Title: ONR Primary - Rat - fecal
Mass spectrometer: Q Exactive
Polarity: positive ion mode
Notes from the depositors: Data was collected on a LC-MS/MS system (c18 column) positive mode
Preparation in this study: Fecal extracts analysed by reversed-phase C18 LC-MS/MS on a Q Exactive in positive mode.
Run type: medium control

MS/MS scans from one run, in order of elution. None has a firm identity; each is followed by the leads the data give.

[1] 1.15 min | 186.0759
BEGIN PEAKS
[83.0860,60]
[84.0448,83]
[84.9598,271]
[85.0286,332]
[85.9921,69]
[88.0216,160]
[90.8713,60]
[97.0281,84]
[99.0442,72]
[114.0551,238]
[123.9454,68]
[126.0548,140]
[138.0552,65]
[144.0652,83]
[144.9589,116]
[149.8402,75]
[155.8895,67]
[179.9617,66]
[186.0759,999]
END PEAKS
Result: Best ion formula, uncertain: C8H12NO4+. Confidence 0.86.
Annotated peaks: 186.0759 C8H12NO4+ (precursor); 144.0652 C6H10NO3+ (C2H2O lost); 138.0552 C7H8NO2+ (CH4O2 lost); 126.0548 C6H8NO2+ (C2H4O2 lost); 114.0551 C5H8NO2+ (C3H4O2 lost); 99.0442 C5H7O2+ (C3H5NO2 lost); 97.0281 C5H5O2+ (C3H7NO2 lost); 85.0286 C4H5O2+; 84.0448 C4H6NO+; 83.0860 C6H11+

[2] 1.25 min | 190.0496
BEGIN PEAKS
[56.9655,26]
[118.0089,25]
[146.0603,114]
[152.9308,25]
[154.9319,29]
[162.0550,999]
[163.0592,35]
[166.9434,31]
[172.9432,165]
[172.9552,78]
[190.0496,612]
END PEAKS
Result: C10H8NO3+; most likely C10H7NO3 as [M+H]+. No structure assigned. A better scan would help confirm this. Confidence 0.93.
Possible structures for C10H7NO3 [M+H]+ (probability): Kynurenic acid, O=C(O)c1cc(=O)c2ccccc2[nH]1 0.45; 8-hydroxy-2-quinolinecarboxylic acid, O=C(O)c1ccc2cccc(O)c2n1 0.06; other 0.49
Annotated peaks: 190.0496 C10H8NO3+ (precursor); 162.0550 C9H8NO2+ (CO lost); 146.0603 C9H8NO+ (CO2 lost)

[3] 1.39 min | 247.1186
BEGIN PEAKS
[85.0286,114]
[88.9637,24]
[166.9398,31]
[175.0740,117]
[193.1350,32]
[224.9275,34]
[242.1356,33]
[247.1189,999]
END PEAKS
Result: Best ion formula, uncertain: C12H15N4O2+. A better scan would help confirm this. Confidence 0.70.
Annotated peaks: 247.1189 C12H15N4O2+ (precursor); 175.0740 C9H9N3O+•; 85.0286 C4H5O2+

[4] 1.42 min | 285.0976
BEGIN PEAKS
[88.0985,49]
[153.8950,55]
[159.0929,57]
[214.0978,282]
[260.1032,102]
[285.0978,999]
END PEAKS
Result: Best ion formula, uncertain: C14H13N4O3+. Confidence 0.72.
Annotated peaks: 285.0978 C14H13N4O3+ (precursor); 214.0978 C12H12N3O+ (C2HNO2 lost)

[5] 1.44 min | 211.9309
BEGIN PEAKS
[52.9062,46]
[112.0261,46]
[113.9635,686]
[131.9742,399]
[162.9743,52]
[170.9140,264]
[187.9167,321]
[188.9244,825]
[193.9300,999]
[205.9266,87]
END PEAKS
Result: Likely inorganic or metal-containing ion. Confidence 0.80.

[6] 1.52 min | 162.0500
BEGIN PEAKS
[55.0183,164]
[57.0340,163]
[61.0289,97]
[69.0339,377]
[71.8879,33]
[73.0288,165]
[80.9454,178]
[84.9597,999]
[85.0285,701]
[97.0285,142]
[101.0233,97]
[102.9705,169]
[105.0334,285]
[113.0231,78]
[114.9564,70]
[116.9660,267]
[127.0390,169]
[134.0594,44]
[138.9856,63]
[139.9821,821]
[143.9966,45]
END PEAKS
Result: Fragments with one fitting formula: 61.0289 C2H5O2+.

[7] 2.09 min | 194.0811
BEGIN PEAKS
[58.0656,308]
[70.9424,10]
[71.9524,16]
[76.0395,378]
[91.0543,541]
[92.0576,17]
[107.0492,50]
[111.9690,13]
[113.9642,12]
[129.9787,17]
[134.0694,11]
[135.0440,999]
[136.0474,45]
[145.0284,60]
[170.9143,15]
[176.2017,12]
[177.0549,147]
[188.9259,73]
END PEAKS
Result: Likely Phenylacetylglycine, O=C(O)CNC(=O)Cc1ccccc1 (C10H11NO3, [M+H]+). Class: Carboxylic acids and derivatives. Confidence 0.88.
Possible structures for C10H11NO3 [M+H]+ (probability): Phenylacetylglycine, O=C(O)CNC(=O)Cc1ccccc1 0.88; other 0.12
Annotated peaks: 177.0549 C10H9O3+ (NH3 lost); 145.0284 C9H5O2+ (CH7NO lost); 135.0440 C8H7O2+ (C2H5NO lost); 107.0492 C7H7O+ (C3H5NO2 lost); 91.0543 C7H7+ benzyl/tropylium; 76.0395 C2H6NO2+; 58.0656 C3H8N+

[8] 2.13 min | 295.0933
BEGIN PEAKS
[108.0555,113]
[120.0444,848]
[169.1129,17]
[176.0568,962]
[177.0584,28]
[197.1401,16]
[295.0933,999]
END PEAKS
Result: Ion formula C14H11N6O2+; adduct and structure open. Class: Pteridines and derivatives. Confidence 0.97.
Possible structures for C14H12N6O3 [M+H-H2O]+ (probability): Pteroic acid, Nc1nc(O)c2nc(CNc3ccc(C(=O)O)cc3)cnc2n1 0.30; other 0.70
Annotated peaks: 295.0933 C14H11N6O2+ (precursor); 176.0568 C7H6N5O+; 120.0444 C7H6NO+; 108.0555 C5H6N3+

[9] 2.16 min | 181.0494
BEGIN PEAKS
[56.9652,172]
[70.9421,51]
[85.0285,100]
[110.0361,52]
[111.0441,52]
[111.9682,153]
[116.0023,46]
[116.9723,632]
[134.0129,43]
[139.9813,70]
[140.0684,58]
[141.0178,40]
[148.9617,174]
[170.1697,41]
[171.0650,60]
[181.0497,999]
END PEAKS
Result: Ion formula C9H9O4+; adduct and structure open. A better scan would help confirm this. Much of the strong signal is not assigned to this ion.

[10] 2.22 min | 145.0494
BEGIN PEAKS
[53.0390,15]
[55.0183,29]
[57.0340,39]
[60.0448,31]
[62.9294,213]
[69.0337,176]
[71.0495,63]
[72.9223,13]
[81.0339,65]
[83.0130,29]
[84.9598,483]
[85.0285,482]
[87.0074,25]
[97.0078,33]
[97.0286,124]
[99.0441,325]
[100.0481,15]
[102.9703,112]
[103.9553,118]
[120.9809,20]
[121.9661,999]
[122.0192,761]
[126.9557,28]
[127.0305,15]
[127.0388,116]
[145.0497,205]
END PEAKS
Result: Ion formula C6H9O4+; adduct and structure open. Much of the strong signal is not assigned to this ion.

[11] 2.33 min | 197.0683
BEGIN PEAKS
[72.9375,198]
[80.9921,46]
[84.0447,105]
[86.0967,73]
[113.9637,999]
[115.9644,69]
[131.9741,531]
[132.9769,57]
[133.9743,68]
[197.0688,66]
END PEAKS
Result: Ion formula C10H10N2NaO+; adduct and structure open. Another ion of the same compound would help confirm this. Much of the strong signal is not assigned to this ion.

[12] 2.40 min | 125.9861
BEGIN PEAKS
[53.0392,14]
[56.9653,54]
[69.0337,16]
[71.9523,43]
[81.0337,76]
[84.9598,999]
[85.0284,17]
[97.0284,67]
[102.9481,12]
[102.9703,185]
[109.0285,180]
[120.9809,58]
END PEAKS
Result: Probably not a sample metabolite as such: calcium adduct ion, CaC3H4NO2+. Confidence 0.65.

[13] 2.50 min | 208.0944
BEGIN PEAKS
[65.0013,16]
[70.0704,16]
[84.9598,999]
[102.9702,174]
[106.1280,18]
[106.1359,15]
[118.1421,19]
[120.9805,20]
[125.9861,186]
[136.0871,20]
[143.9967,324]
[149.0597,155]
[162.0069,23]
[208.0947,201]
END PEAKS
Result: Best ion formula, uncertain: C9H15NNaO3+. Another ion of the same compound would help confirm this. Much of the strong signal is not assigned to this ion.

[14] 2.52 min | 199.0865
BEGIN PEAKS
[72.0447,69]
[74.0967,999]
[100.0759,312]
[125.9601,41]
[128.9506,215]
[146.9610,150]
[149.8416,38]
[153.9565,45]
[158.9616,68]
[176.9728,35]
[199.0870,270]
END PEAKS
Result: Ion formula C12H11N2O+; adduct and structure open. A better scan would help confirm this. Much of the strong signal is not assigned to this ion.

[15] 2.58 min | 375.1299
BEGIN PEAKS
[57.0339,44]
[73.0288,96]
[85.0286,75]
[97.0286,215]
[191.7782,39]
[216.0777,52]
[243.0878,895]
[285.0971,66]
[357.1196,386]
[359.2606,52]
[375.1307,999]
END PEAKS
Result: C17H19N4O6+; most likely C17H18N4O6 as [M+H]+. No structure assigned. Class: Pteridines and derivatives. Confidence 0.97.
Possible structures for C17H18N4O6 [M+H]+ (probability): Vitamin B2 aldehyde, Cc1cc2nc3c(=O)[nH]c(=O)nc-3n(CC(O)C(O)C(O)C=O)c2cc1C 0.30; Cc1cc2nc3c(=O)[nH]c(=O)nc-3n(CC3OC(O)C(O)C3O)c2cc1C 0.14; other 0.56
Annotated peaks: 375.1307 C17H19N4O6+ (precursor); 357.1196 C17H17N4O5+ (H2O lost); 285.0971 C14H13N4O3+ (C3H6O3 lost); 243.0878 C12H11N4O2+; 97.0286 C5H5O2+; 85.0286 C4H5O2+; 73.0288 C3H5O2+; 57.0339 C3H5O+

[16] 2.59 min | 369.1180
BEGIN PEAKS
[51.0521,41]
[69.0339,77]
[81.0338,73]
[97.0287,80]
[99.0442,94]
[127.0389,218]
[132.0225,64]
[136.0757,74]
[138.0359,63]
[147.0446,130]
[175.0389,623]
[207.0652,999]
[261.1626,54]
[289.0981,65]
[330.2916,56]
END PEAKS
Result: Tentatively Sinapoylhexoside, COc1cc(C=CC(=O)OC2OC(CO)C(O)C(O)C2O)cc(OC)c1O or a related isomer (C17H22O10, [M+H-H2O]+). Class: Cinnamic acids and derivatives. Confidence 0.60.
Possible structures for C17H22O10 [M+H-H2O]+ (probability): Sinapoylhexoside, COc1cc(C=CC(=O)OC2OC(CO)C(O)C(O)C2O)cc(OC)c1O 0.21; COc1cc(C=CC(=O)OC2C(O)C(O)OC(CO)C2O)cc(OC)c1O 0.07; COc1cc(C=CC(=O)OCC(O)C(O)C(O)C(O)C=O)cc(OC)c1O 0.04; other 0.68
Annotated peaks: 207.0652 C11H11O4+; 175.0389 C10H7O3+; 147.0446 C9H7O2+; 127.0389 C6H7O3+; 99.0442 C5H7O2+; 97.0287 C5H5O2+; 81.0338 C5H5O+; 69.0339 C4H5O+

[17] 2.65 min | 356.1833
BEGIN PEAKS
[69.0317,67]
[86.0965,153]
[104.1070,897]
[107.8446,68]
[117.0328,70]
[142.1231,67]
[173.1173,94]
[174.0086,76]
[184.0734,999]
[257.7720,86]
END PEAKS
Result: Probably LPC 6:0, C14H30NO7P, as [M+H]+. Confidence 0.72.
Annotated peaks: 184.0734 C5H15NO4P+; 173.1173 C9H17O3+; 142.1231 C8H16NO+; 117.0328 C8H5O+; 104.1070 C5H14NO+; 86.0965 C5H12N+

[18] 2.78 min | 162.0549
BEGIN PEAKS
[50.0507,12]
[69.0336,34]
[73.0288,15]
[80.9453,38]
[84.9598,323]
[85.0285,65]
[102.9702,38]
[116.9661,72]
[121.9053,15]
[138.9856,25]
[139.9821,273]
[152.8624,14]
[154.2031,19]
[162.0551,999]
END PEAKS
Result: Probably not a sample metabolite as such: magnesium adduct ion, MgC3H12N3OS+. Confidence 0.56.

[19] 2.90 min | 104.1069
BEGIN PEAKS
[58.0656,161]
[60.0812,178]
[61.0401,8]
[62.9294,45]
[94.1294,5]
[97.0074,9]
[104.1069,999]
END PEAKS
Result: [M]+ of C5H14NO; best candidate, uncertain: Choline, C[N+](C)(C)CCO. Class: Organonitrogen compounds. Confidence 0.54.
Possible structures for C5H14NO [M]+ (probability): Choline, C[N+](C)(C)CCO 0.54; other 0.46
Annotated peaks: 104.1069 C5H14NO+ (precursor); 60.0812 C3H10N+ (C2H4O lost); 58.0656 C3H8N+ (C2H6O lost)
